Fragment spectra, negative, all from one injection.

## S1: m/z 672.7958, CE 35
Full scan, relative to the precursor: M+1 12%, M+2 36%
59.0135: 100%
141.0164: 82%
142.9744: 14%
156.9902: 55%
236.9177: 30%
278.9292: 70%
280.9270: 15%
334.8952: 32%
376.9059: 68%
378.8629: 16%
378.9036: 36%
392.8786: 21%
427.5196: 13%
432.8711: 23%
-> Reads as inorganic or metal-containing ion. Estimated probability 0.80. RT 433 s.

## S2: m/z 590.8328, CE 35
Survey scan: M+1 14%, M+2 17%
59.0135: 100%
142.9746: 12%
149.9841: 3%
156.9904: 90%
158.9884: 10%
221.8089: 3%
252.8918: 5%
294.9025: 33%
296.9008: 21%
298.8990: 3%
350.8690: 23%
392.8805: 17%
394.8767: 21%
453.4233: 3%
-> Reads as salt cluster ion (C5H9O19S2Na5K-). Estimated probability 0.82. RT 430 s.

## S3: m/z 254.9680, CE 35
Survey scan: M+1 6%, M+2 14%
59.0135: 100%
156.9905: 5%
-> Reads as salt cluster ion (C6H9O6K2-). Estimated probability 0.97. RT 431 s.

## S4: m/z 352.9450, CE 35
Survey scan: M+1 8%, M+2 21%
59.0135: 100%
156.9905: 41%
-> Reads as salt cluster ion (C6H12O10PK2-). Estimated probability 0.96. RT 432 s.

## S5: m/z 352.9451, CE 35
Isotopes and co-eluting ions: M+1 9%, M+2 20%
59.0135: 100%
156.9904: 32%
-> Reads as salt cluster ion (C6H12O10PK2-). Estimated probability 0.96. RT 426 s.

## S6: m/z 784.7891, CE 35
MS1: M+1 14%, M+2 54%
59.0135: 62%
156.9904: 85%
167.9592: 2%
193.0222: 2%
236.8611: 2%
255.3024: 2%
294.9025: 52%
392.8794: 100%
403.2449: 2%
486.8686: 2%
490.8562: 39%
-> Reads as salt cluster ion (C9H13O24S2Na6K2-). Estimated probability 0.81. RT 432 s.

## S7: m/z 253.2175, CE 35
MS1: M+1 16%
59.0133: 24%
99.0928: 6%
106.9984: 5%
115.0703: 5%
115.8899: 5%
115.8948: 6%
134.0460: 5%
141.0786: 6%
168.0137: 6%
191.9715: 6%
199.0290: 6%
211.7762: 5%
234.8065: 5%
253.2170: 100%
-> Tentative composition C16H29O2-. RT 429 s.

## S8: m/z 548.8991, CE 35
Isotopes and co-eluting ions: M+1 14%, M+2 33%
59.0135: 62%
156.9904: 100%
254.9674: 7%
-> Reads as salt cluster ion (C6H8O14F6P2Na3-). Estimated probability 0.84. RT 429 s.

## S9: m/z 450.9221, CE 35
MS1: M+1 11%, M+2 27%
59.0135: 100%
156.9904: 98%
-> Reads as inorganic or metal-containing ion. A better scan would help confirm this. Estimated probability 0.78. RT 427 s.

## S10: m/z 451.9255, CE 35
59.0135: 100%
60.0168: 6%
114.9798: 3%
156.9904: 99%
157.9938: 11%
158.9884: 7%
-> Candidate ion formulas, none certain: C14H8Cl2NO10S-, score 0.77. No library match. RT 431 s.

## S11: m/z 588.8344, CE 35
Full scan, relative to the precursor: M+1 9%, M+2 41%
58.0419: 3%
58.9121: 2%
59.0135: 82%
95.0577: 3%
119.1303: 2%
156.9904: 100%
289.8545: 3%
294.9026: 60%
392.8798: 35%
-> Reads as salt cluster ion (C8H7O14ClF3Na4K2-). Estimated probability 0.64. RT 428 s.

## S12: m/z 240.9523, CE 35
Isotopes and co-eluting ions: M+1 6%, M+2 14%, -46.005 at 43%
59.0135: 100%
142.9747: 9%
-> Reads as salt cluster ion (C5H7O6K2-). Estimated probability 0.97. RT 428 s.

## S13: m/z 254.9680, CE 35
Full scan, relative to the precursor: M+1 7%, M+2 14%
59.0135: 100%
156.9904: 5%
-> Reads as salt cluster ion (C6H9O6K2-). Estimated probability 0.97. RT 425 s.

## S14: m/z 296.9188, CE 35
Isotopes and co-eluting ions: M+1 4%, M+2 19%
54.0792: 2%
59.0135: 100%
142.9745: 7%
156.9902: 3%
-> Reads as salt cluster ion (C3H8O9PK2-). Estimated probability 0.93. RT 428 s.

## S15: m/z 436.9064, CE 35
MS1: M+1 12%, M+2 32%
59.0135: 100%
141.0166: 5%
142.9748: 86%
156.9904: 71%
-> Reads as salt cluster ion (C5H7O14PNa5-). Estimated probability 0.85. RT 429 s.

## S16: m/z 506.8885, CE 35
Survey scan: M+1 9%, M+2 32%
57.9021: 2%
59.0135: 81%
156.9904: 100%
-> Reads as salt cluster ion (C4H10O17P2Na5-). Estimated probability 0.61. RT 428 s.

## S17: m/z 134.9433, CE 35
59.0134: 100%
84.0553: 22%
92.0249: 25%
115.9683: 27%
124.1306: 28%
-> No confident formula. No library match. The spectrum may be mixed. RT 424 s.

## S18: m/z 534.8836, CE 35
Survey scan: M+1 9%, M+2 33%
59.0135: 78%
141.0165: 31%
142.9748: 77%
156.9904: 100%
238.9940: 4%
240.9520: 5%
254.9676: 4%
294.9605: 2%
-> Reads as salt cluster ion (C5H6O14F6P2Na3-). Estimated probability 0.84. RT 431 s.

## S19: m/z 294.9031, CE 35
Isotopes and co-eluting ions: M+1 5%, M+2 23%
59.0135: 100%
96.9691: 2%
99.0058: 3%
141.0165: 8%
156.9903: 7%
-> Reads as salt cluster ion (C4H6O8ClK2-). Estimated probability 0.97. RT 433 s.

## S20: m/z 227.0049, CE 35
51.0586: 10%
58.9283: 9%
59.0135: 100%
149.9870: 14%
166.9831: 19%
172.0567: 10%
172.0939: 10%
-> Candidate ion formulas, none certain: C6H11O5S2-, score 0.11. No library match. The spectrum may be mixed. RT 423 s.

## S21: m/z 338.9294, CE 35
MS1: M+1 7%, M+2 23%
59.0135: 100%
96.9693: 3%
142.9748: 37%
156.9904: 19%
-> Reads as salt cluster ion (C5H10O10PK2-). Estimated probability 0.94. RT 428 s.

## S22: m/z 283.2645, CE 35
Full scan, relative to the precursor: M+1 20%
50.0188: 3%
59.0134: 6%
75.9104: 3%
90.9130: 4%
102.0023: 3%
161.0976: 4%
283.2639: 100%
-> The ion is C18H35O2-. RT 424 s.

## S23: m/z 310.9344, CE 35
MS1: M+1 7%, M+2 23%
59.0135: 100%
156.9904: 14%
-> Reads as salt cluster ion (C4H10O9PK2-). Estimated probability 0.96. RT 432 s.

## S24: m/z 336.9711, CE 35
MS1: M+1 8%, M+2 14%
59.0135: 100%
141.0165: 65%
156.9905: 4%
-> Reads as salt cluster ion (C8H12O8NaK2-). Estimated probability 0.82. RT 434 s.

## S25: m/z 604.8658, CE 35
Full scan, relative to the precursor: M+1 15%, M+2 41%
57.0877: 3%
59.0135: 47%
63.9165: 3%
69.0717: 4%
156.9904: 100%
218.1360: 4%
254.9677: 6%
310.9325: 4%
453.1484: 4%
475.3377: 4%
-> Reads as salt cluster ion (C6H13O19P2Na5K-). Estimated probability 0.73. RT 431 s.

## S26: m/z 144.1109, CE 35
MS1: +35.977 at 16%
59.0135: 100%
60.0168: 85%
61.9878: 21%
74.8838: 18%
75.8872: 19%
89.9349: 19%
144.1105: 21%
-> Tentative composition C8H15O2-. What was isolated is the M+1 isotope of that ion. RT 423 s.

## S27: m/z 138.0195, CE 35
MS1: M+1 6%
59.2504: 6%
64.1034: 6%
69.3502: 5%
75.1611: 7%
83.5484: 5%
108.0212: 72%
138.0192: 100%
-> The ion is C6H4NO3-. A better scan would help confirm this. RT 433 s.

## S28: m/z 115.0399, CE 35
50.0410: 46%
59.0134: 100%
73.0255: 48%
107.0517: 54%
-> The ion is C5H7O3-. A better scan would help confirm this. Some main peaks are unassigned, so the spectrum may be mixed. The spectrum may be mixed. RT 425 s.

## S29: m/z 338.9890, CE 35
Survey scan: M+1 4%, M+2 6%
56.0257: 3%
59.0135: 100% C2H3O2-
78.9585: 12% O3P-
89.9902: 3%
96.9693: 42% H2O4P-
99.0060: 3%
118.0500: 3%
141.0165: 4%
142.9747: 34% CH4O6P-
156.9902: 16% C2H6O6P-
176.9356: 3%
257.9991: 3%
-> Likely formula C6H14O12P2 ([M-H]-, ion C6H13O12P2-). Class: Organooxygen compounds. A better scan would help confirm this. Estimated probability 0.74. RT 424 s.
Structure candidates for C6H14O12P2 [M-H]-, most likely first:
- 1,6-di-O-phosphono-fructose, O=C(COP(=O)(O)O)C(O)C(O)C(O)COP(=O)(O)O 21%
- Fosfructose, O=P(O)(O)OCC1OC(O)(COP(=O)(O)O)C(O)C1O 10%
- Glucose-1,6-diphosphate, O=P(O)(O)OCC1OC(OP(=O)(O)O)C(O)C(O)C1O 8%
- Fructose 2,6-bisphosphate, O=P(O)(O)OCC1OC(CO)(OP(=O)(O)O)C(O)C1O 5%
- something else 56%

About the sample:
Source: Vibrio cholerae
Mass spectrometer: Thermo Fusion Orbitrap
Material: bacterial cells
Method: hilic neg
Strain: N16961 background
Sample: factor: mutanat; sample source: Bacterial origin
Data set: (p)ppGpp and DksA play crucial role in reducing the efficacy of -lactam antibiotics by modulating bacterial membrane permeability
